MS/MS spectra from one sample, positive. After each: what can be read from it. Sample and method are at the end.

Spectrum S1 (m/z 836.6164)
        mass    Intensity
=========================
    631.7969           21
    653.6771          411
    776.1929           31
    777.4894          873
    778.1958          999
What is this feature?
Ion formula probably C46H88NNaO8P+. A better scan would help confirm this. Much of the strong signal is not assigned to this ion. Retention 1339 s.

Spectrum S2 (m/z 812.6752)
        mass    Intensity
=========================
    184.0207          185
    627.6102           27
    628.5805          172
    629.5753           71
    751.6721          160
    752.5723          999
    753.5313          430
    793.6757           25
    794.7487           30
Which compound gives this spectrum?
Ion formula probably C47H92N2O6P+. What was isolated is the M+1 isotope of that ion. Retention 1342 s.

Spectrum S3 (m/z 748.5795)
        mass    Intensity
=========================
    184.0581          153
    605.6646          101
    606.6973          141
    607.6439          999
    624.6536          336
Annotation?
Ion formula probably C41H81NO8P+. What was isolated is the M+2 isotope of that ion. Retention 1348 s.

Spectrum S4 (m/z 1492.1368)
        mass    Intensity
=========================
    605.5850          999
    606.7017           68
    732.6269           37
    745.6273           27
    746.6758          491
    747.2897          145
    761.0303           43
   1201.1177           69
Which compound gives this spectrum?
Ion formula C82H161N2O16P2+; adduct and structure open. This ion alone may not settle the call. Much of the strong signal is not assigned to this ion. Retention 1349 s.

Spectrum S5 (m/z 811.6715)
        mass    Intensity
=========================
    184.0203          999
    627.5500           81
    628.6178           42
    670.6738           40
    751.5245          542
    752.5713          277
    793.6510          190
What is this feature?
Ion formula probably C47H92N2O6P+. A better scan would help confirm this. Retention 1355 s.

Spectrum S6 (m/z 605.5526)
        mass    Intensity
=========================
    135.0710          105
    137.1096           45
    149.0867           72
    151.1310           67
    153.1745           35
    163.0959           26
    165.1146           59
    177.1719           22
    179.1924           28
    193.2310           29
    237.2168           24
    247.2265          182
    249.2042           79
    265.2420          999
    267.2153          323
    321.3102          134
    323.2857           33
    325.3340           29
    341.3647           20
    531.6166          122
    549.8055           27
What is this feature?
Ion formula probably C39H73O4+. A better scan would help confirm this. Much of the strong signal is not assigned to this ion. Retention 1357 s.

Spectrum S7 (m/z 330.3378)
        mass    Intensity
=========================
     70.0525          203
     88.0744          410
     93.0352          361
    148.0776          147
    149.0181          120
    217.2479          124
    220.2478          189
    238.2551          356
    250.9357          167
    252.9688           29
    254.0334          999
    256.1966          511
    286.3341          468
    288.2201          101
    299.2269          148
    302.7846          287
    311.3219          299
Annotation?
Ion formula probably C20H44NO2+. A better scan would help confirm this. Much of the strong signal is not assigned to this ion. Retention 1359 s.

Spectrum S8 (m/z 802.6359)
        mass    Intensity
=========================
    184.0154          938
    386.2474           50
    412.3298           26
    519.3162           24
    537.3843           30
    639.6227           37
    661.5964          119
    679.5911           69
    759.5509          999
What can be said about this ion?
Ion formula probably C45H89NO8P+. Class: Glycerophospholipids. A better scan would help confirm this. Estimated probability 0.87. Retention 1360 s.
Annotated peaks: 386.2474 C20H37NO4P+

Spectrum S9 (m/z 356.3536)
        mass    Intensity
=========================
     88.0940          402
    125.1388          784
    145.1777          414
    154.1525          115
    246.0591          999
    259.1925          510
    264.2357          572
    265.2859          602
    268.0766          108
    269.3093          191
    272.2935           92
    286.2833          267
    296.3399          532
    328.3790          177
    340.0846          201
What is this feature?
Ion formula probably C22H46NO2+. Much of the strong signal is not assigned to this ion. Retention 1364 s.

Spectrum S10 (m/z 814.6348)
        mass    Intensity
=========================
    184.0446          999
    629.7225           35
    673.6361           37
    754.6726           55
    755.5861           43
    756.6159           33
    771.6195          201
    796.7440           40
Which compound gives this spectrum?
Ion formula probably C46H89NO8P+. Estimated probability 0.51. Retention 1364 s.

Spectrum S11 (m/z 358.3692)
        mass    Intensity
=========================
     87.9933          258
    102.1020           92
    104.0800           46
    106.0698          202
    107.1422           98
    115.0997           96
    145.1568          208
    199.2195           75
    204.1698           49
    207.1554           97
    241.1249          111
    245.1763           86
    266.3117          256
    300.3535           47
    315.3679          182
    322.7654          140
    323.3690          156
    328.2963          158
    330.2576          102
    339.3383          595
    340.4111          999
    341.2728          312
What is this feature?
Ion formula probably C22H48NO2+. Retention 1365 s.

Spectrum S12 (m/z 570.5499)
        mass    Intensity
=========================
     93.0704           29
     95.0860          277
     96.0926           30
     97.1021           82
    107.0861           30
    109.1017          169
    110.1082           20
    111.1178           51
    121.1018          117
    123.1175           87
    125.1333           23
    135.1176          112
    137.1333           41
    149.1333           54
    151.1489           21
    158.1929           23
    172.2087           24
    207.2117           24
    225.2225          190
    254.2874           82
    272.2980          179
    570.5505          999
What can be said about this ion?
Low-mass fragments fit 151.1489 C11H19+, 149.1333 C11H17+, 137.1333 C10H17+, 135.1176 C10H15+, 125.1333 C9H17+, 123.1175 C9H15+, 121.1018 C9H13+, 111.1178 C8H15+, 109.1017 C8H13+, 107.0861 C8H11+, 97.1021 C7H13+, 95.0860 C7H11+, 93.0704 C7H9+. Formula: undetermined. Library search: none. Retention 1369 s.

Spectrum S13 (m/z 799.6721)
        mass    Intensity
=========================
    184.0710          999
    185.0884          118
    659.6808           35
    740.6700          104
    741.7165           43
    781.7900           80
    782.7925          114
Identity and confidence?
Ion formula probably C46H92N2O6P+. A better scan would help confirm this. Much of the strong signal is not assigned to this ion. Retention 1370 s.

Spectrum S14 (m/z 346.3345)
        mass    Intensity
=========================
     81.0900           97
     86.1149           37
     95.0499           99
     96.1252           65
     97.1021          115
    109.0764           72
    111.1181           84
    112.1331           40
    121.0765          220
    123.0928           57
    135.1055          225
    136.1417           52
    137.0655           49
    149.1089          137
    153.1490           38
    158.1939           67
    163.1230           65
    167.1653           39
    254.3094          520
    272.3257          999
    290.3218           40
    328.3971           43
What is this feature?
Low-mass fragments fit 123.0928 C7H11N2+, 121.0765 C7H9N2+, 109.0764 C6H9N2+, 97.1021 C7H13+, 95.0499 C6H7O+. Formula: undetermined. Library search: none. Retention 1370 s.

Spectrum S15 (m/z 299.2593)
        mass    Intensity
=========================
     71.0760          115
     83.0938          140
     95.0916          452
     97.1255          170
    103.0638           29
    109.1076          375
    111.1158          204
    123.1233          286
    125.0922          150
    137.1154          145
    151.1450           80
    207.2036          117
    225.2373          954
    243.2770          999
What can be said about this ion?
Ion formula C18H35O3+; adduct and structure open. A better scan would help confirm this. Much of the strong signal is not assigned to this ion. Retention 1371 s.

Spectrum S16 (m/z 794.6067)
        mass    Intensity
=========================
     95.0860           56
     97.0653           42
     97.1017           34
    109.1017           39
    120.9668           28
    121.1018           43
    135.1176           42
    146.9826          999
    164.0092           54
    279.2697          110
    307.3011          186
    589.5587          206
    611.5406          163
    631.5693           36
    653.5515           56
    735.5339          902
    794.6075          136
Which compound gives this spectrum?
A weak lead: PC O-36:2, C44H86NO7P, [M+Na]+. Estimated probability 0.65. Retention 1372 s.
Annotated peaks: 95.0860 C7H11+; 97.0653 C6H9O+; 121.1018 C9H13+; 135.1176 C10H15+; 146.9826 C2H5NaO4P+; 164.0092 C2H8NNaO4P+; 279.2697 C19H35O+; 307.3011 C21H39O+; 589.5587 C39H73O3+; 735.5339 C41H77NaO7P+; 794.6075 C44H86NNaO7P+ precursor

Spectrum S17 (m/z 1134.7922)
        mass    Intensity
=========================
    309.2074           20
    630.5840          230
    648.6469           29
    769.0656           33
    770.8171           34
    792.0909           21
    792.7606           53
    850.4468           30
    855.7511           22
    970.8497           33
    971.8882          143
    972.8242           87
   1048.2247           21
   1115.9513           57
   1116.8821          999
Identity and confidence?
Ion formula probably C60H112NO18+. A better scan would help confirm this. Retention 1374 s.

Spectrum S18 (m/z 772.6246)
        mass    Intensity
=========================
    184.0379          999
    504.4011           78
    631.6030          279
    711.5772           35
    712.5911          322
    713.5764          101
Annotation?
A weak lead: PC O-36:2, C44H86NO7P, [M+H]+. A better scan would help confirm this. Estimated probability 0.68. Retention 1376 s.
Annotated peaks: 184.0379 C4H11NO5P+

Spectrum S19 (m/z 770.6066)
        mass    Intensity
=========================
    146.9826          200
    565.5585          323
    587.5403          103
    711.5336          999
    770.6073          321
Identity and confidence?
Ion C42H86NNaO7P+, likely [M+Na]+ of C42H86NO7P; structure open. Class: Glycerophospholipids. Estimated probability 0.87. Retention 1377 s.
Annotated peaks: 146.9826 C2H5NaO4P+; 565.5585 C37H73O3+; 587.5403 C37H72NaO3+; 711.5336 C39H77NaO7P+; 770.6073 C42H86NNaO7P+ precursor

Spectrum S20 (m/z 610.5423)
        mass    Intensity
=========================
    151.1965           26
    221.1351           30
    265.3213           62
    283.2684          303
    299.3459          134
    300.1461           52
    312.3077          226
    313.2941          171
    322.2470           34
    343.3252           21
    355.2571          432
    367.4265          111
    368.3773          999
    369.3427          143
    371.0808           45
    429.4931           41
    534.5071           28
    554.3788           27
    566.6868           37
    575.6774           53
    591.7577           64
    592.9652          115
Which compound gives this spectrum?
Ion formula C37H72NO5+; adduct and structure open. A better scan would help confirm this. Retention 1378 s.

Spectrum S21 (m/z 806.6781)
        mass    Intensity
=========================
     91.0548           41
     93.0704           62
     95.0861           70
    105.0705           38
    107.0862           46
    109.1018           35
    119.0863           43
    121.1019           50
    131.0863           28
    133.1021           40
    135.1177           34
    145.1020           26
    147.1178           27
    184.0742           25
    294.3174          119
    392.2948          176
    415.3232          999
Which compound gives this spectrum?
Low-mass fragments fit 95.0861 C7H11+, 93.0704 C7H9+. Formula: undetermined. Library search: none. Retention 1380 s.

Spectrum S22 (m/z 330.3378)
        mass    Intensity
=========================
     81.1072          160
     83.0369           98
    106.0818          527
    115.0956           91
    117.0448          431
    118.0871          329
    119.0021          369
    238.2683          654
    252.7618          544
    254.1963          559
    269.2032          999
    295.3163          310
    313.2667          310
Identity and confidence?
Ion formula C20H44NO2+; adduct and structure open. A better scan would help confirm this. Much of the strong signal is not assigned to this ion. Retention 1382 s.

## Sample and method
Species: Homo sapiens
Instrument: LTQ Orbitrap Velos
Strain: HEK293T
Treatment: viral protein NSP12 plasmid
Material: cells
Time: 48 h
Data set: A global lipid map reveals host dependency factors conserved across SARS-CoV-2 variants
